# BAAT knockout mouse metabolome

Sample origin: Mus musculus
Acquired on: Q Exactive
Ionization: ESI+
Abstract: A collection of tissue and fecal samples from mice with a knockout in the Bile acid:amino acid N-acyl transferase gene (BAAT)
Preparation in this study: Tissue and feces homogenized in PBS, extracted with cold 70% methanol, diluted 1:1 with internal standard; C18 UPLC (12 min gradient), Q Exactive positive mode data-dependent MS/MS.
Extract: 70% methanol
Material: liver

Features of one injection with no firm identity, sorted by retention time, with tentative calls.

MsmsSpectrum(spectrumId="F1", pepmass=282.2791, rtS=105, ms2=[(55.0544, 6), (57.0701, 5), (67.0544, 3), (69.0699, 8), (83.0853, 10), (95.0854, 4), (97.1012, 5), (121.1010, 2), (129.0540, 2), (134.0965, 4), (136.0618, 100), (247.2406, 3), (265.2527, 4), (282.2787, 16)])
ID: Best ion formula, uncertain: C18H36NO+. Some main peaks are unassigned, so the spectrum may be mixed.

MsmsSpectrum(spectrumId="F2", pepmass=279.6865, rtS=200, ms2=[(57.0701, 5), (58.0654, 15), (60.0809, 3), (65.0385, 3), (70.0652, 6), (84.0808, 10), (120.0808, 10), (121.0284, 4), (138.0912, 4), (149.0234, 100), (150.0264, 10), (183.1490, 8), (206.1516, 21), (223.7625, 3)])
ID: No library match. No formula scored well. By mass alone: 70.0652 C4H8N+, 58.0654 C3H8N+, 57.0701 C4H9+.

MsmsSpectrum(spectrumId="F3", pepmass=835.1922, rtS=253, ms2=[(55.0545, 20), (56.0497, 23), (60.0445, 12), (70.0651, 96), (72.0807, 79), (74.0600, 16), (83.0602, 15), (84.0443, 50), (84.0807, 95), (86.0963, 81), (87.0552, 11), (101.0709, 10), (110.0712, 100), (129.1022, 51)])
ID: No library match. No formula scored well. By mass alone: 110.0712 C5H8N3+, 101.0709 C4H9N2O+, 87.0552 C3H7N2O+, 86.0963 C5H12N+, 84.0807 C5H10N+, 84.0443 C4H6NO+, 83.0602 C4H7N2+, 74.0600 C3H8NO+, 72.0807 C4H10N+, 70.0651 C4H8N+, 60.0445 C2H6NO+, 56.0497 C3H6N+, 55.0545 C4H7+. Commonly read as 110.0712 (histidine immonium), 86.0963 (leucine or isoleucine immonium), 84.0807 (lysine or pipecolate immonium), though other structures fit.

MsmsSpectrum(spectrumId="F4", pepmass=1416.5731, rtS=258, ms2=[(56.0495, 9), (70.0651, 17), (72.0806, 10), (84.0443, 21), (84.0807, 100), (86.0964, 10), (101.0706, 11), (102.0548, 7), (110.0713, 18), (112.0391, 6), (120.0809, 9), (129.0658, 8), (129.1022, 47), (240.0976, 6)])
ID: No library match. No formula scored well. By mass alone: 129.0658 C5H9N2O2+, 112.0391 C5H6NO2+, 110.0713 C5H8N3+, 102.0548 C4H8NO2+, 101.0706 C4H9N2O+, 86.0964 C5H12N+, 84.0807 C5H10N+, 84.0443 C4H6NO+, 72.0806 C4H10N+, 70.0651 C4H8N+, 56.0495 C3H6N+. Commonly read as 110.0713 (histidine immonium), 84.0807 (lysine or pipecolate immonium), 84.0443 (glutamate or glutamine fragment), though other structures fit.

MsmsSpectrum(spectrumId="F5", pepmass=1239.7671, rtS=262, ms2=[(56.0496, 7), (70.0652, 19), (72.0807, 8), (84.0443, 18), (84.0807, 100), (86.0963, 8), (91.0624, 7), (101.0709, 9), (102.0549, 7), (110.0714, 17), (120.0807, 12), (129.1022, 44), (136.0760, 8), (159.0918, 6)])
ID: Best ion formula, uncertain: C60H104N12NaO14+. This ion alone may not settle the call.
Assigned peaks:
  56.0496 = C3H6N+
  70.0652 = C4H8N+
  72.0807 = C4H10N+
  84.0443 = C4H6NO+
  84.0807 = C5H10N+
  86.0963 = C5H12N+
  101.0709 = C4H9N2O+
  102.0549 = C4H8NO2+
  110.0714 = C5H8N3+
  136.0760 = C8H10NO+
  159.0918 = C10H11N2+

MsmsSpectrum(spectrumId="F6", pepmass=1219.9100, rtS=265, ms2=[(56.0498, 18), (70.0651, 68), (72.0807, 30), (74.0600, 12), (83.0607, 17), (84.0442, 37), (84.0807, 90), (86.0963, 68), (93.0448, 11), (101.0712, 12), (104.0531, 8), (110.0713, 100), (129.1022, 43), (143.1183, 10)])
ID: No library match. No formula scored well. By mass alone: 143.1183 C7H15N2O+, 110.0713 C5H8N3+, 101.0712 C4H9N2O+, 93.0448 C5H5N2+, 86.0963 C5H12N+, 84.0807 C5H10N+, 84.0442 C4H6NO+, 83.0607 C4H7N2+, 74.0600 C3H8NO+, 72.0807 C4H10N+, 70.0651 C4H8N+, 56.0498 C3H6N+. Commonly read as 110.0713 (histidine immonium), 86.0963 (leucine or isoleucine immonium), 84.0807 (lysine or pipecolate immonium), though other structures fit.

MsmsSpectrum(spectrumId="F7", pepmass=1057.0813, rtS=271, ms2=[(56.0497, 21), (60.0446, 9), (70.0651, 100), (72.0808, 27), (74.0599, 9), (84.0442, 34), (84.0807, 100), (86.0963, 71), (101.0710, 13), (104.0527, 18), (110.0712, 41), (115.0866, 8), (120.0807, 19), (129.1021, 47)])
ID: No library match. No formula scored well. By mass alone: 115.0866 C5H11N2O+, 110.0712 C5H8N3+, 101.0710 C4H9N2O+, 86.0963 C5H12N+, 84.0807 C5H10N+, 84.0442 C4H6NO+, 74.0599 C3H8NO+, 72.0808 C4H10N+, 70.0651 C4H8N+, 60.0446 C2H6NO+, 56.0497 C3H6N+. Commonly read as 110.0712 (histidine immonium), 86.0963 (leucine or isoleucine immonium), 84.0807 (lysine or pipecolate immonium), though other structures fit.

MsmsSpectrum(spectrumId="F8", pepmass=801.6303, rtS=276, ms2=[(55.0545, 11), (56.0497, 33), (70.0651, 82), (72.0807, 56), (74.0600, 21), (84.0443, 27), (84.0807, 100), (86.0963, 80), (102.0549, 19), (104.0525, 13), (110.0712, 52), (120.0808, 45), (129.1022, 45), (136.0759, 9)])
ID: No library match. No formula scored well. By mass alone: 136.0759 C8H10NO+, 110.0712 C5H8N3+, 102.0549 C4H8NO2+, 86.0963 C5H12N+, 84.0807 C5H10N+, 84.0443 C4H6NO+, 74.0600 C3H8NO+, 72.0807 C4H10N+, 70.0651 C4H8N+, 56.0497 C3H6N+, 55.0545 C4H7+. Commonly read as 110.0712 (histidine immonium), 86.0963 (leucine or isoleucine immonium), 84.0807 (lysine or pipecolate immonium), though other structures fit.

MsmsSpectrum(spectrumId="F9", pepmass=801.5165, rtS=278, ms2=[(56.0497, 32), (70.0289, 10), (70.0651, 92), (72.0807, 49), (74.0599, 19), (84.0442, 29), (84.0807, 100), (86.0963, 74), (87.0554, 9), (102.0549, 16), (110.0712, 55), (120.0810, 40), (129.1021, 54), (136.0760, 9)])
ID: Best ion formula, uncertain: C34H77N2O18+. This ion alone may not settle the call.
Assigned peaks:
  56.0497 = C3H6N+
  70.0289 = C3H4NO+
  70.0651 = C4H8N+
  72.0807 = C4H10N+
  74.0599 = C3H8NO+
  84.0442 = C4H6NO+
  84.0807 = C5H10N+
  86.0963 = C5H12N+
  87.0554 = C3H7N2O+
  102.0549 = C4H8NO2+
  136.0760 = C8H10NO+

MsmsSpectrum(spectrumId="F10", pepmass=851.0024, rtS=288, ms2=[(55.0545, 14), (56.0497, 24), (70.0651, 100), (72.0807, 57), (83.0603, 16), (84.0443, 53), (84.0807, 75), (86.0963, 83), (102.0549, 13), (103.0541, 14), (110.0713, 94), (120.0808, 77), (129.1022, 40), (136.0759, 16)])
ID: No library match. No formula scored well. By mass alone: 136.0759 C8H10NO+, 110.0713 C5H8N3+, 103.0541 C8H7+, 102.0549 C4H8NO2+, 86.0963 C5H12N+, 84.0807 C5H10N+, 84.0443 C4H6NO+, 83.0603 C4H7N2+, 72.0807 C4H10N+, 70.0651 C4H8N+, 56.0497 C3H6N+, 55.0545 C4H7+. Commonly read as 136.0759 (tyrosine immonium), 110.0713 (histidine immonium), 86.0963 (leucine or isoleucine immonium), though other structures fit.

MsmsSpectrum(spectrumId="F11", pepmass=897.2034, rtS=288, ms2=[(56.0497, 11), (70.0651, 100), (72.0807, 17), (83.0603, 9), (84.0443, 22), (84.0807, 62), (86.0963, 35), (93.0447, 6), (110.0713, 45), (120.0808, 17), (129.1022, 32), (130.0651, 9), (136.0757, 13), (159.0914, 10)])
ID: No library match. No formula scored well. By mass alone: 159.0914 C10H11N2+, 136.0757 C8H10NO+, 130.0651 C9H8N+, 110.0713 C5H8N3+, 93.0447 C5H5N2+, 86.0963 C5H12N+, 84.0807 C5H10N+, 84.0443 C4H6NO+, 83.0603 C4H7N2+, 72.0807 C4H10N+, 70.0651 C4H8N+, 56.0497 C3H6N+. Commonly read as 110.0713 (histidine immonium), 86.0963 (leucine or isoleucine immonium), 84.0807 (lysine or pipecolate immonium), though other structures fit.

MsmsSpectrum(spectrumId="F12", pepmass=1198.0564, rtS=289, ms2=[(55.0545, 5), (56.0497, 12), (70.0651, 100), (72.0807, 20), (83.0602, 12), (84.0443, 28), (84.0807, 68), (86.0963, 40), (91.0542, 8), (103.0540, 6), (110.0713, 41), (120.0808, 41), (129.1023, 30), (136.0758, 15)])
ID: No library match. No formula scored well. By mass alone: 136.0758 C8H10NO+, 110.0713 C5H8N3+, 103.0540 C8H7+, 91.0542 C7H7+, 86.0963 C5H12N+, 84.0807 C5H10N+, 84.0443 C4H6NO+, 83.0602 C4H7N2+, 72.0807 C4H10N+, 70.0651 C4H8N+, 56.0497 C3H6N+, 55.0545 C4H7+. Commonly read as 110.0713 (histidine immonium), 86.0963 (leucine or isoleucine immonium), 84.0807 (lysine or pipecolate immonium), though other structures fit.

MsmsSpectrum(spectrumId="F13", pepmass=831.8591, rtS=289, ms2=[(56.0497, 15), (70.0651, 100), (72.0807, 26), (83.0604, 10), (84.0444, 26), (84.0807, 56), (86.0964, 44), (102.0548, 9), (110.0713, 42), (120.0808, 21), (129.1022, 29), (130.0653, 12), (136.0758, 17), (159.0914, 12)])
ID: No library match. No formula scored well. By mass alone: 159.0914 C10H11N2+, 136.0758 C8H10NO+, 130.0653 C9H8N+, 110.0713 C5H8N3+, 102.0548 C4H8NO2+, 86.0964 C5H12N+, 84.0807 C5H10N+, 84.0444 C4H6NO+, 83.0604 C4H7N2+, 72.0807 C4H10N+, 70.0651 C4H8N+, 56.0497 C3H6N+. Commonly read as 136.0758 (tyrosine immonium), 110.0713 (histidine immonium), 86.0964 (leucine or isoleucine immonium), though other structures fit.

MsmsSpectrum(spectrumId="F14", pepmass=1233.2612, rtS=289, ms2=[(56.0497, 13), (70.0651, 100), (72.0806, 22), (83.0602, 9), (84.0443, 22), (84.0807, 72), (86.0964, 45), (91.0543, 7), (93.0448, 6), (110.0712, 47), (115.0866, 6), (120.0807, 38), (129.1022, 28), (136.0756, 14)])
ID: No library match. No formula scored well. By mass alone: 136.0756 C8H10NO+, 115.0866 C5H11N2O+, 110.0712 C5H8N3+, 93.0448 C5H5N2+, 91.0543 C7H7+, 86.0964 C5H12N+, 84.0807 C5H10N+, 84.0443 C4H6NO+, 83.0602 C4H7N2+, 72.0806 C4H10N+, 70.0651 C4H8N+, 56.0497 C3H6N+. Commonly read as 110.0712 (histidine immonium), 86.0964 (leucine or isoleucine immonium), 84.0807 (lysine or pipecolate immonium), though other structures fit.

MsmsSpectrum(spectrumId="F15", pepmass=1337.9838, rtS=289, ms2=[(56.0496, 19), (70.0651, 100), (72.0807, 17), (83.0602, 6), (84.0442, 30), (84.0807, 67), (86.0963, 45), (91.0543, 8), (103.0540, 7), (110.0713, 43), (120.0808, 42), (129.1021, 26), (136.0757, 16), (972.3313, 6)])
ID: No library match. No formula scored well. By mass alone: 136.0757 C8H10NO+, 110.0713 C5H8N3+, 103.0540 C8H7+, 91.0543 C7H7+, 86.0963 C5H12N+, 84.0807 C5H10N+, 84.0442 C4H6NO+, 83.0602 C4H7N2+, 72.0807 C4H10N+, 70.0651 C4H8N+, 56.0496 C3H6N+. Commonly read as 136.0757 (tyrosine immonium), 110.0713 (histidine immonium), 86.0963 (leucine or isoleucine immonium), though other structures fit.
